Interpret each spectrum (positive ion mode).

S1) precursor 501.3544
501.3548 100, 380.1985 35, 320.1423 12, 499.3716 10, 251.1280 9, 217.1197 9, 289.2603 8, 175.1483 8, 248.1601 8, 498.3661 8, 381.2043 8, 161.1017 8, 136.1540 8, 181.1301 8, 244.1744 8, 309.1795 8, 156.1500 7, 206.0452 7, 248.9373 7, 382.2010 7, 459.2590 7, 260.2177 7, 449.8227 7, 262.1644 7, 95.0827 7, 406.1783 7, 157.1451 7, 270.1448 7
Unknown. tR 9.5 min.

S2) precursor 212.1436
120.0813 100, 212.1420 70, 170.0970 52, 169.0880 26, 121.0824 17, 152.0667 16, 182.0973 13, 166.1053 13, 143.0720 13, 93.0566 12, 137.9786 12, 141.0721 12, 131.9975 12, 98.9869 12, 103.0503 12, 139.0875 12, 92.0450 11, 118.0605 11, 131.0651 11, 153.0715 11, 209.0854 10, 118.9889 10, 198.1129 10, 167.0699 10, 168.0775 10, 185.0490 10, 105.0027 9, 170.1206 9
Ion formula probably C15H18N+. tR 10.0 min.

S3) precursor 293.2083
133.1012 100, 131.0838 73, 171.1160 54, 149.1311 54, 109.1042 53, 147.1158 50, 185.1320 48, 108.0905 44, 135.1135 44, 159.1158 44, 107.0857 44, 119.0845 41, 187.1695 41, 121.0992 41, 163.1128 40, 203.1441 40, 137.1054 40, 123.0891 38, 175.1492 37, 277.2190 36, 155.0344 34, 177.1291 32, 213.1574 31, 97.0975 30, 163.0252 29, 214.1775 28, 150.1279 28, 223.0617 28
By mass alone: 159.1158 C12H15+, 147.1158 C11H15+, 119.0845 C9H11+. tR 9.4 min.

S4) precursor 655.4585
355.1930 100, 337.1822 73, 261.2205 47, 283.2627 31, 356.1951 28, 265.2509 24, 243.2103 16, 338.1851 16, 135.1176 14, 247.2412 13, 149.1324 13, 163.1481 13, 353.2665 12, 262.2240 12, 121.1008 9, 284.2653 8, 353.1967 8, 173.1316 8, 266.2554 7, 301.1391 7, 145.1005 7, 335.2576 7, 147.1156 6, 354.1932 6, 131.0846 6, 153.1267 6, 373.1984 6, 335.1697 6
By mass alone: 173.1316 C13H17+, 163.1481 C12H19+, 149.1324 C11H17+, 147.1156 C11H15+, 145.1005 C11H13+, 131.0846 C10H11+, 121.1008 C9H13+. tR 10.3 min.

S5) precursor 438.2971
266.2848 100 (C18H36N+), 189.1640 21 (C14H21+), 157.1028 16, 148.1188 16, 141.0730 16, 145.0985 14, 284.2917 14, 335.1847 12, 438.2921 12 (C21H45NO6P+ precursor), 119.0837 11, 203.1821 11, 154.9452 11, 178.1118 11, 420.2825 10, 196.9450 10, 167.0698 10 (C9H11O3+), 79.0330 10, 129.0611 10, 163.1518 10, 275.1433 10, 204.1878 9, 267.2907 9, 112.9951 9, 371.7693 9, 303.9347 9, 95.0842 9, 163.1171 9, 223.1372 9
Ion formula probably C21H45NO6P+. tR 9.4 min.
Candidates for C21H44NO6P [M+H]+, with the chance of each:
CCCCCCCCCCCCCCCC(O)C(COP(=O)(O)OC)NC(C)=O 0.37
something else 0.63

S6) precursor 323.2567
306.2790 100, 107.0853 88 (C8H11+), 109.1008 85 (C8H13+), 95.0852 71 (C7H11+), 135.1163 65 (C10H15+), 149.1319 61 (C11H17+), 121.1010 52 (C9H13+), 105.0715 49, 93.0698 40 (C7H9+), 321.3282 40, 163.1465 40, 133.1000 39 (C10H13+), 123.1152 38, 307.2678 36, 247.2417 36 (C18H31+ (C2H4O3 lost)), 97.0644 35 (C6H9O+), 91.0544 32 (C7H7+), 111.1175 28 (C8H15+), 139.1136 27, 111.0815 27, 153.1304 26, 175.1476 26 (C13H19+), 119.0868 24, 191.1761 23, 147.1161 21 (C11H15+), 159.1173 21 (C12H15+), 245.2294 18, 205.1983 17
Ion formula C20H35O3+; adduct and structure open. tR 10.3 min.

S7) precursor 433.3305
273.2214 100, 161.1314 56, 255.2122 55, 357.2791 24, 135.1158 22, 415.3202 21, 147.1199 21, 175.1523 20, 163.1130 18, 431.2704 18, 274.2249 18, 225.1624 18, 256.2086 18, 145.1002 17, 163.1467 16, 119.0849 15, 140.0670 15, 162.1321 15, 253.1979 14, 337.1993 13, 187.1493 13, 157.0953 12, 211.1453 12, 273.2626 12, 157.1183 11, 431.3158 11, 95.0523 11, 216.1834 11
Ion formula C27H45O4+; adduct and structure open. tR 9.7 min.

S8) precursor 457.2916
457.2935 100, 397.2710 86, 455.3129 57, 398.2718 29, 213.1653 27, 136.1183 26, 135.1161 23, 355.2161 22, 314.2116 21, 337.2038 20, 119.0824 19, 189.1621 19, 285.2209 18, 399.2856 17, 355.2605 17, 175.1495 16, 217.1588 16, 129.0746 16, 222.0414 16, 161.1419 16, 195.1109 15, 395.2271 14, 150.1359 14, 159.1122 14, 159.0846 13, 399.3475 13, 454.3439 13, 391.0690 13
Ion formula probably C26H42NaO5+. tR 9.7 min.

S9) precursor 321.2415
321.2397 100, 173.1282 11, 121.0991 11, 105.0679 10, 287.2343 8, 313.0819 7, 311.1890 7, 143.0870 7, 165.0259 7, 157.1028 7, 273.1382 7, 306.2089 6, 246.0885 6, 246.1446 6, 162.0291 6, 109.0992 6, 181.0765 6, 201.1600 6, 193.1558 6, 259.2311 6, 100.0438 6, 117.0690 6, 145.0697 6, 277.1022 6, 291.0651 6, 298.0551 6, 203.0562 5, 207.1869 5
Ion formula probably C18H34NaO3+. Another ion of the same compound would help confirm this. tR 10.6 min.

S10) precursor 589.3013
299.1392 100 (C17H19N2O3+), 180.1018 36 (C10H14NO2+), 303.1713 21 (C20H21N3+•), 300.1414 19, 317.2074 13 (C15H29N2O5+), 464.2141 11 (C26H30N3O5+), 304.1718 8, 297.1243 8 (C17H17N2O3+), 293.2071 7 (C13H29N2O5+), 271.1449 7 (C16H19N2O2+), 294.2136 7, 465.2223 6, 301.1542 4 (C17H21N2O3+), 299.1830 4, 124.0740 4, 464.1282 4, 181.1013 4, 301.7557 3, 291.1616 3, 318.2123 3, 136.9229 3, 117.0734 3, 476.2625 3, 297.1706 3, 317.2534 3, 215.0540 3, 309.1401 3, 266.1707 3
[M+H]+ of C33H40N4O6; a weak lead is C=CC1=C(C)C(Cc2[nH]c(Cc3[nH]c(C=C4NC(=O)C(C)=C4CC)c(C)c3CCC(=O)O)c(CCC(=O)O)c2C)NC1=O or something close to it. Class: Tetrapyrroles and derivatives. tR 9.5 min.

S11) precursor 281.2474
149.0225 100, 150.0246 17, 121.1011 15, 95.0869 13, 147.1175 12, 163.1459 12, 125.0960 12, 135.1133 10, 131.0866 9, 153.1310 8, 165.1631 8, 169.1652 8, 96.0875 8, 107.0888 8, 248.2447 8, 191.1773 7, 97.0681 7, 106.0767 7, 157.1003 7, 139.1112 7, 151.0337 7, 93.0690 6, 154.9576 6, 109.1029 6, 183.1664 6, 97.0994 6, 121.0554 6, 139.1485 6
Ion formula probably C18H33O2+. Some main peaks are unassigned, so the spectrum may be mixed. tR 10.6 min.

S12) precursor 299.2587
141.1278 100 (C9H17O+), 123.1165 52 (C9H15+), 109.1015 39 (C8H13+), 107.0849 36 (C8H11+), 133.1019 35, 235.2419 30 (C17H31+ (CH2O2 + H2O lost)), 95.0853 29 (C7H11+), 147.1173 28 (C11H15+), 119.0850 28 (C9H11+), 245.2251 23 (C18H29+ (3 H2O lost)), 121.1016 22 (C9H13+), 253.2526 20 (C17H33O+ (CH2O2 lost)), 161.1289 18, 105.0691 18 (C8H9+), 175.1477 16, 169.1589 15 (C11H21O+), 189.1634 15, 263.2351 14 (C18H31O+ (2 H2O lost)), 151.1489 14, 183.1739 13 (C12H23O+), 137.1326 13 (C10H17+), 181.1583 12 (C12H21O+), 149.1328 11 (C11H17+), 135.1173 10 (C10H15+), 142.1294 10, 110.1055 10, 97.1020 10, 137.0981 10
Tentatively 10-Oxooctadecanoic acid, CCCCCCCCC(=O)CCCCCCCCC(=O)O (C18H34O3, [M+H]+). Class: Fatty Acyls. tR 10.6 min.
Candidates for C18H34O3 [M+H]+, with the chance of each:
10-Oxooctadecanoic acid, CCCCCCCCC(=O)CCCCCCCCC(=O)O 0.63
FA 18:1+1O, CCCCCCCCC1OC1CCCCCCCC(=O)O 0.04
something else 0.33

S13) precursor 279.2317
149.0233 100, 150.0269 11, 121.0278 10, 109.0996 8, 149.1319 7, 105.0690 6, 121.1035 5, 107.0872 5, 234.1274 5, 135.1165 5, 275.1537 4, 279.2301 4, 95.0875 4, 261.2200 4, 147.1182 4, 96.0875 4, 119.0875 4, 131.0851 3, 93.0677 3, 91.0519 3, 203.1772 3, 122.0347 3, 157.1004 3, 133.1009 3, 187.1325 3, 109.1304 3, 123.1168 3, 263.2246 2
Ion formula C18H31O2+; adduct and structure open. A better scan would help confirm this. Some main peaks are unassigned, so the spectrum may be mixed. tR 9.9 min.

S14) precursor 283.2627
149.1324 100 (C11H17+), 135.1169 89 (C10H15+), 121.1015 81 (C9H13+), 107.0863 78, 163.1473 59, 109.1005 58 (C8H13+), 177.1629 56, 95.0859 51 (C7H11+), 139.1114 47 (C9H15O+), 111.0791 42, 153.1257 40, 247.2405 34 (C18H31+ (2 H2O lost)), 191.1793 33, 125.0958 31 (C8H13O+), 97.0649 30 (C6H9O+), 181.1599 29, 93.0703 29 (C7H9+), 167.1428 22 (C11H19O+), 195.1732 20 (C13H23O+ (C5H12O lost)), 164.1513 18, 97.1015 17 (C7H13+), 111.1166 17 (C8H15+), 265.2522 16 (C18H33O+ (H2O lost)), 205.1951 15 (C15H25+ (C3H10O2 lost)), 137.1323 15 (C10H17+), 91.0551 14, 136.1220 14, 105.0689 13 (C8H9+)
Ion C18H35O2+, likely [M+H]+ of C18H34O2; structure open. Class: Fatty Acyls. tR 10.2 min.

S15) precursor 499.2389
380.2029 100 (C24H27FNO2+), 338.1526 71, 406.1838 59 (C28H23FN2+•), 320.1390 29 (C21H20O3+•), 339.1591 23 (C24H21NO+•), 184.0739 21, 381.2074 18, 337.1405 16, 497.3528 16, 238.1017 15 (C16H13FN+), 292.1528 14, 382.2096 14, 151.1461 14, 321.1468 14 (C21H21O3+), 189.1236 14 (C8H17N2O3+), 227.1774 14, 276.1122 13 (C19H16O2+•), 313.2735 13, 187.1495 13 (C11H20FO+), 135.1203 13, 229.1572 12 (C16H21O+), 348.2090 11, 191.1087 11, 482.3520 10, 233.8042 10, 285.0434 10, 399.2844 10, 191.1431 9
[M+H]+ of C31H31FN2O3; a weak lead is CC(C)c1c(C(=O)Nc2ccccc2)c(-c2ccccc2)c(-c2ccc(F)cc2)n1CCCCC(=O)O or something close to it. Class: Pyrroles. tR 9.4 min.
Candidates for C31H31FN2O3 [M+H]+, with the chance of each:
CC(C)c1c(C(=O)Nc2ccccc2)c(-c2ccccc2)c(-c2ccc(F)cc2)n1CCC1OCCO1 0.23
CC(C)c1c(C(=O)Nc2ccccc2)c(-c2ccccc2)c(-c2ccc(F)cc2)n1CCCCC(=O)O 0.16
CCOC(=O)CCn1c(-c2ccc(F)cc2)c(-c2ccccc2)c(C(=O)Nc2ccccc2)c1C(C)C 0.07
something else 0.54

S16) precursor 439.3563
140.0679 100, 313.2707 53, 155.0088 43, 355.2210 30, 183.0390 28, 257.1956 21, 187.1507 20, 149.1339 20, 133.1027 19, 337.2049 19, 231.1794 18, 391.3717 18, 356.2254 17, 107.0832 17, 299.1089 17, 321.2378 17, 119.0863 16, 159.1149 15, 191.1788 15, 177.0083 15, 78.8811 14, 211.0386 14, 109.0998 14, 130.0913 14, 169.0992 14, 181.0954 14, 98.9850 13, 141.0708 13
Ion formula C30H47O2+; adduct and structure open. A better scan would help confirm this. Some main peaks are unassigned, so the spectrum may be mixed. tR 10.7 min.

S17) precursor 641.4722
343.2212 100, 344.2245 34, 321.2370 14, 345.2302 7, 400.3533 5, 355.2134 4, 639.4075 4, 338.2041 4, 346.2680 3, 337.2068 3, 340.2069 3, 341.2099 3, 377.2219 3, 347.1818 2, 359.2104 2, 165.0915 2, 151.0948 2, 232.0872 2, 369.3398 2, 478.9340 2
Ion formula probably C38H66NaO6+. A better scan would help confirm this. tR 10.6 min.

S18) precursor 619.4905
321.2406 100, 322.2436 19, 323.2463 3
Ion formula probably C36H68NaO6+. tR 10.6 min.

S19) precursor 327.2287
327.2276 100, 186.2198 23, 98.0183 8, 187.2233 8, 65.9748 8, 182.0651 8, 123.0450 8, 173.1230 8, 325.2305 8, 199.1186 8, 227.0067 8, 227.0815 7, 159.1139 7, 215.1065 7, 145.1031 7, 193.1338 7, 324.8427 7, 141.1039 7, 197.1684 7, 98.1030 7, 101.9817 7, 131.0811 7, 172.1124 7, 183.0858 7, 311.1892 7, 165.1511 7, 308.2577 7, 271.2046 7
Ion formula probably C20H32NaO2+. A better scan would help confirm this. tR 10.5 min.

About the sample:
Organisms in the study include: Homo sapiens, Rattus norvegicus
Acquired on: maXis
Preparation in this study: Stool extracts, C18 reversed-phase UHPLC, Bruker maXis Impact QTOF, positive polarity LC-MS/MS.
Material: stool
Method: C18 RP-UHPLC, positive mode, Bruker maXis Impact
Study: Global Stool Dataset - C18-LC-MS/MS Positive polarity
Keywords: Stool
